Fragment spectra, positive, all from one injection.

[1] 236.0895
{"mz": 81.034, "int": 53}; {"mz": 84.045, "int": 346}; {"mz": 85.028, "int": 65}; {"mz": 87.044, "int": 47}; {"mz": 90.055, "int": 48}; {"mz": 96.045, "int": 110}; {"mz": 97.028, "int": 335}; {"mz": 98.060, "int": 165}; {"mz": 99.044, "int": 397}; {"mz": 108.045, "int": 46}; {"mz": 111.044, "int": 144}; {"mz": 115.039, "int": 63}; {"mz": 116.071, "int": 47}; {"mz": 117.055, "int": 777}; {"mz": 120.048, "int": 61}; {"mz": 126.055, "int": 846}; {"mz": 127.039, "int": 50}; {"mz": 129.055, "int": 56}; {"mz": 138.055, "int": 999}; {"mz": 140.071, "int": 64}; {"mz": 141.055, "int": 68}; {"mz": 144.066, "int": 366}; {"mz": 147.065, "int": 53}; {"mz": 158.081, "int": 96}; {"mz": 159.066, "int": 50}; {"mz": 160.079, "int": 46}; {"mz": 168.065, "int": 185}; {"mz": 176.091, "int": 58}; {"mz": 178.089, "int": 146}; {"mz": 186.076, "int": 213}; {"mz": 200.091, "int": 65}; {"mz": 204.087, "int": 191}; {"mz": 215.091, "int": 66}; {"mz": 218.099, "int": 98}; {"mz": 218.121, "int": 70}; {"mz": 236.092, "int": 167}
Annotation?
Tentative composition C12H14NO4+. tR 0.9 min.
Annotated peaks: 81.034 = C5H5O+; 84.045 = C4H6NO+; 85.028 = C4H5O2+; 87.044 = C4H7O2+; 90.055 = C3H8NO2+; 96.045 = C5H6NO+; 97.028 = C5H5O2+; 98.060 = C5H8NO+; 99.044 = C5H7O2+; 108.045 = C6H6NO+; 111.044 = C6H7O2+; 115.039 = C5H7O3+; 116.071 = C5H10NO2+; 117.055 = C5H9O3+; 126.055 = C6H8NO2+; 127.039 = C6H7O3+; 129.055 = C6H9O3+; 138.055 = C7H8NO2+ (C5H6O2 lost); 140.071 = C7H10NO2+ (C5H4O2 lost); 141.055 = C7H9O3+ (C5H5NO lost); 144.066 = C6H10NO3+ (C6H4O lost); 147.065 = C6H11O4+ (C6H3N lost); 159.066 = C7H11O4+ (C5H3N lost); 168.065 = C8H10NO3+ (C4H4O lost); 186.076 = C8H12NO4+ (C4H2 lost); 236.092 = C12H14NO4+ (precursor)

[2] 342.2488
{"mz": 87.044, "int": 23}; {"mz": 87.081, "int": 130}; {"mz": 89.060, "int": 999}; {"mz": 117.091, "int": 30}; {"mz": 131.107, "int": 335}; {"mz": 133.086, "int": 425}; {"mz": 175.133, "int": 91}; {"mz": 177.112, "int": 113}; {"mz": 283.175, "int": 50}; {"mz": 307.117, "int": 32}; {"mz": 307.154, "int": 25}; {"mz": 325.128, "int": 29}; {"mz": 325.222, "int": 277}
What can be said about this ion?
[M+NH4]+ of C15H32O7; best candidate, uncertain: CCCOCCOCCOCCOCCOCCOCCO. tR 5.2 min.
Annotated peaks: 87.081 = C5H11O+; 89.060 = C4H9O2+; 131.107 = C7H15O2+; 133.086 = C6H13O3+; 175.133 = C9H19O3+; 177.112 = C8H17O4+; 283.175 = C12H27O7+ (C3H9N lost); 325.222 = C15H33O7+ (NH3 lost)
Possible structures for C15H32O7 [M+NH4]+ (probability): CCCOCCOCCOCCOCCOCCOCCO (0.64); other (0.36)

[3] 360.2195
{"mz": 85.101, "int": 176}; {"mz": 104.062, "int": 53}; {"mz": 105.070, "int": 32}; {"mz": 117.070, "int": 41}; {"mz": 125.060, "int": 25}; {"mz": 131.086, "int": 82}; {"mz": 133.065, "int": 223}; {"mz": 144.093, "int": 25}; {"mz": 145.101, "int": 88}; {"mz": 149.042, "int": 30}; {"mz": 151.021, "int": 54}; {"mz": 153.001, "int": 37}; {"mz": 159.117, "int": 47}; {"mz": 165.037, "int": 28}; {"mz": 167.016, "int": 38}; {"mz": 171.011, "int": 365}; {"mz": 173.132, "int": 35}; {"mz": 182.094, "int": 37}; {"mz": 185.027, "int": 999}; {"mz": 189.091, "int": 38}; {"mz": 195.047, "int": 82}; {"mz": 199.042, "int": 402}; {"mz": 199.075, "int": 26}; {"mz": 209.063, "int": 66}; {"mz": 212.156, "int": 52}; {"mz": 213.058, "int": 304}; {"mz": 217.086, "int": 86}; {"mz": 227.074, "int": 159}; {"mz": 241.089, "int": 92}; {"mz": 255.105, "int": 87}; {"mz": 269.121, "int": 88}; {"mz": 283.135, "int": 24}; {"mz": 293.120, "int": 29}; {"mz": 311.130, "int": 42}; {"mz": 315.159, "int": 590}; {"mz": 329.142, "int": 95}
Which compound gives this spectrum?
Tentative composition C18H34NO4S+. This scan alone may not settle the call. tR 9.0 min.
Annotated peaks: 85.101 = C6H13+; 117.070 = C9H9+; 131.086 = C10H11+; 133.065 = C9H9O+; 145.101 = C11H13+; 151.021 = C8H7OS+; 159.117 = C12H15+; 171.011 = C7H7O3S+; 185.027 = C8H9O3S+; 195.047 = C10H11O2S+

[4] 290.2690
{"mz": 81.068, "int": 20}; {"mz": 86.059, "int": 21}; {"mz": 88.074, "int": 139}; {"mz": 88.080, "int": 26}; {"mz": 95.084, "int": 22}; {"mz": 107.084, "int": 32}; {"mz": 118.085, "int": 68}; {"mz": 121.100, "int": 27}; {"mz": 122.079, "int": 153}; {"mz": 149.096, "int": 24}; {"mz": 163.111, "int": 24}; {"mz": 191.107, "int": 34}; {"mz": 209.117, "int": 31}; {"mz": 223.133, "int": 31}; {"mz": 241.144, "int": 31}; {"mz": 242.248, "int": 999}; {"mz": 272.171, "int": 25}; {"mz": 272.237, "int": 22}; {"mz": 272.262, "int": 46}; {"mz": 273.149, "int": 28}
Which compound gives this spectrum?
Formula candidates: C16H36NO3+ (score 0.13, explains 25%). tR 9.0 min.

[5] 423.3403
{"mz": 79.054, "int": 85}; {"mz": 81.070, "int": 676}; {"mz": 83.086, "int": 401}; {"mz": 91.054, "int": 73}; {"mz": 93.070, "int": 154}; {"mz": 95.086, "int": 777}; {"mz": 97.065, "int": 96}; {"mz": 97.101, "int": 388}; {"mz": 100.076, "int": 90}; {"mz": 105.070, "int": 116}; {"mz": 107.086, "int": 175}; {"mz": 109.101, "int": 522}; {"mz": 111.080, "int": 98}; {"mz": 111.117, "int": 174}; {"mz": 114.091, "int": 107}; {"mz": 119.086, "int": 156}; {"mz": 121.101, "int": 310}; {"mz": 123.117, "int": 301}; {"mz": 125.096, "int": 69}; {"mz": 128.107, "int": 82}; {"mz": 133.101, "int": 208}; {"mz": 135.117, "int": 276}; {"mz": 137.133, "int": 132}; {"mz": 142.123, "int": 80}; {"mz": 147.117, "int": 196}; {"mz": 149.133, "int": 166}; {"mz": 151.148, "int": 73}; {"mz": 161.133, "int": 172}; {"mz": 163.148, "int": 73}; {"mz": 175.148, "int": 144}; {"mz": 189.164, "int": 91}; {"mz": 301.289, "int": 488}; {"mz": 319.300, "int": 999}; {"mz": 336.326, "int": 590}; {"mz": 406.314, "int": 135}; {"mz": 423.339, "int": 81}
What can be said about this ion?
Formula candidates: C25H47N2OS+ (score 0.56, explains 100%). Top candidate: [M+H]+ of C25H46N2OS. Assuming C25H47N2OS+: peaks explained: 406.314 C25H44NOS+, 336.326 C22H42NO+, 319.300 C22H39O+, 301.289 C22H37+, 189.164 C14H21+, 175.148 C13H19+, 163.148 C12H19+, 161.133 C12H17+, 151.148 C11H19+, 149.133 C11H17+, 147.117 C11H15+, 142.123 C8H16NO+, 137.133 C10H17+, 135.117 C10H15+, 133.101 C10H13+, 128.107 C7H14NO+, 125.096 C8H13O+, 123.117 C9H15+, 121.101 C9H13+, 119.086 C9H11+, 114.091 C6H12NO+, 111.117 C8H15+, 111.080 C7H11O+, 109.101 C8H13+, 107.086 C8H11+, 105.070 C8H9+, 100.076 C5H10NO+, 97.101 C7H13+, 97.065 C6H9O+, 95.086 C7H11+, 93.070 C7H9+, 91.054 C7H7+, 83.086 C6H11+, 81.070 C6H9+, 79.054 C6H7+. Neutral losses: NH3 to 406.314. tR 10.8 min.

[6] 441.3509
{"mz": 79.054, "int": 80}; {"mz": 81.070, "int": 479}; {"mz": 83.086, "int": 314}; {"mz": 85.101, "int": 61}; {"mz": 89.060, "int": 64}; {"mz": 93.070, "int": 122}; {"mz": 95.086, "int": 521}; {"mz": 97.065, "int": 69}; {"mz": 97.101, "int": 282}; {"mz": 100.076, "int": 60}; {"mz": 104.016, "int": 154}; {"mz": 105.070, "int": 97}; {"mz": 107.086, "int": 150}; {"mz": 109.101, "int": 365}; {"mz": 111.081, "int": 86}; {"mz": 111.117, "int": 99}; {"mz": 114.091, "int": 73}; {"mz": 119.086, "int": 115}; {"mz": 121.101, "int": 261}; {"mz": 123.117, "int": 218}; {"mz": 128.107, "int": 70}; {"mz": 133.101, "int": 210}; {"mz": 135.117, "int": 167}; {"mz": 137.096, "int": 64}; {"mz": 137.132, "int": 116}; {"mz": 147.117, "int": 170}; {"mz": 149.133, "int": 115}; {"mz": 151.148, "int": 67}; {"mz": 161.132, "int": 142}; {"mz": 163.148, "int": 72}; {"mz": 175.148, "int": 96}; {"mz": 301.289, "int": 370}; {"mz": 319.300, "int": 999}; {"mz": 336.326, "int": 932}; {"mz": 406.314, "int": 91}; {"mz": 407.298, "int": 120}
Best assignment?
Formula candidates: C25H49N2O2S+ (score 0.24, explains 97%). Fragments with one fitting formula: 163.148 C12H19+, 161.132 C12H17+, 151.148 C11H19+, 149.133 C11H17+, 147.117 C11H15+, 137.132 C10H17+, 137.096 C9H13O+, 135.117 C10H15+, 133.101 C10H13+, 128.107 C7H14NO+, 123.117 C9H15+, 121.101 C9H13+, 119.086 C9H11+, 114.091 C6H12NO+, 111.117 C8H15+, 111.081 C7H11O+, 109.101 C8H13+, 107.086 C8H11+, 105.070 C8H9+, 100.076 C5H10NO+, 97.101 C7H13+, 97.065 C6H9O+, 95.086 C7H11+, 93.070 C7H9+, 89.060 C4H9O2+, 85.101 C6H13+, 83.086 C6H11+, 81.070 C6H9+, 79.054 C6H7+. tR 10.9 min.

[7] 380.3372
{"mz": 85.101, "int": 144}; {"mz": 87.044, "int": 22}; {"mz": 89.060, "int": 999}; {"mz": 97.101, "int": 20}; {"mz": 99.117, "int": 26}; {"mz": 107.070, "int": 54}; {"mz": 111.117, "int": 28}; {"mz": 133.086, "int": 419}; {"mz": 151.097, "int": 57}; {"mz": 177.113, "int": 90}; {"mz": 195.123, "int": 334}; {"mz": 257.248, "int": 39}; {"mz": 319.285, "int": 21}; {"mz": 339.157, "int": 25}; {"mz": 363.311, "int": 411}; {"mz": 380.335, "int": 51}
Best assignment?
[M+NH4]+ of C20H42O5; probably 3,6,9,12-Tetraoxatetracosan-1-ol, CCCCCCCCCCCCOCCOCCOCCOCCO or a near isomer. Likely class: Organooxygen compounds. tR 13.1 min.
Annotated peaks: 85.101 = C6H13+; 107.070 = C4H11O3+; 151.097 = C6H15O4+; 195.123 = C8H19O5+; 363.311 = C20H43O5+ (NH3 lost); 380.335 = C20H46NO5+ (precursor)
Possible structures for C20H42O5 [M+NH4]+ (probability): 3,6,9,12-Tetraoxatetracosan-1-ol, CCCCCCCCCCCCOCCOCCOCCOCCO (0.83); 2-[2-[2-[2-(3-methylundecoxy)ethoxy]ethoxy]ethoxy]ethanol, CCCCCCCCC(C)CCOCCOCCOCCOCCO (0.06); other (0.11)

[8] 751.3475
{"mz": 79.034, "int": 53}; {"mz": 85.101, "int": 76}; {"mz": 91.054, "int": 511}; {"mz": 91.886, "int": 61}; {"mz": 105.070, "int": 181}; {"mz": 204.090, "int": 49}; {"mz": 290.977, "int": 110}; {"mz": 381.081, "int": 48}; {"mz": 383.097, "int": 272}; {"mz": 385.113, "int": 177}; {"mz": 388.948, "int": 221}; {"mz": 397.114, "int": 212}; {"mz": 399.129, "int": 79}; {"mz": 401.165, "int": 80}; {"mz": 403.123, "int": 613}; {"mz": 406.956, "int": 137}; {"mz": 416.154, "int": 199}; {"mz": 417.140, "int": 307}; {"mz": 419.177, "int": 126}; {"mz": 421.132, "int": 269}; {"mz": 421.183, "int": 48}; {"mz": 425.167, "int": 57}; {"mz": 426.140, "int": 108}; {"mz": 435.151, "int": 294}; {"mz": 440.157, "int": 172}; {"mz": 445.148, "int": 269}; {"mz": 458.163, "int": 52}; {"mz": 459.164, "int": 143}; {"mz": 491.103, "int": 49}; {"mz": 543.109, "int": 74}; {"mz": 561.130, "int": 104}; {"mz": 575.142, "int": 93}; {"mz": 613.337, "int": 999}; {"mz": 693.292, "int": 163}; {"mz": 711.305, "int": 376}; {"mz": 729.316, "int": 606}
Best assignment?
Fragments with one fitting formula: 105.070 C8H9+, 91.054 C7H7+, 85.101 C6H13+. tR 13.2 min.

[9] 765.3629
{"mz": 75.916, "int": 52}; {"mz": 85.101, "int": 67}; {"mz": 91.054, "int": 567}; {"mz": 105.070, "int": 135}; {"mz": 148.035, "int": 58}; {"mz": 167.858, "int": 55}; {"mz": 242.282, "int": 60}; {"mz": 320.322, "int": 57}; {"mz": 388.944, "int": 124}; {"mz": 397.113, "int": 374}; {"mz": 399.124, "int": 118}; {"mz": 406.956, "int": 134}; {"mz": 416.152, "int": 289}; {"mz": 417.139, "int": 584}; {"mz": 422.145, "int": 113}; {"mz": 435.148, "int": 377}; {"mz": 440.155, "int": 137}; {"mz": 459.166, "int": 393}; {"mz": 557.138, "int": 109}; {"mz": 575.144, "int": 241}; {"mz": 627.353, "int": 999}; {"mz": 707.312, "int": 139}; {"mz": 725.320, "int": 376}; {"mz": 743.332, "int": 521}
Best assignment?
Fragments with one fitting formula: 105.070 C8H9+, 91.054 C7H7+, 85.101 C6H13+. tR 13.2 min.

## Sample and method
Source given for the study: environmental samples
Instrument: Q Exactive
Study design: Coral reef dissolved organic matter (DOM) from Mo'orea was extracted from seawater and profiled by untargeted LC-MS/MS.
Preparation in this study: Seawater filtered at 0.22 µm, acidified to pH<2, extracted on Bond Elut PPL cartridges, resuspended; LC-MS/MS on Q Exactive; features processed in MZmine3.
Setting: coral reef, Mo'orea
Method: Q Exactive LC-MS/MS, PPL extract
Material: seawater DOM (PPL extract)
Data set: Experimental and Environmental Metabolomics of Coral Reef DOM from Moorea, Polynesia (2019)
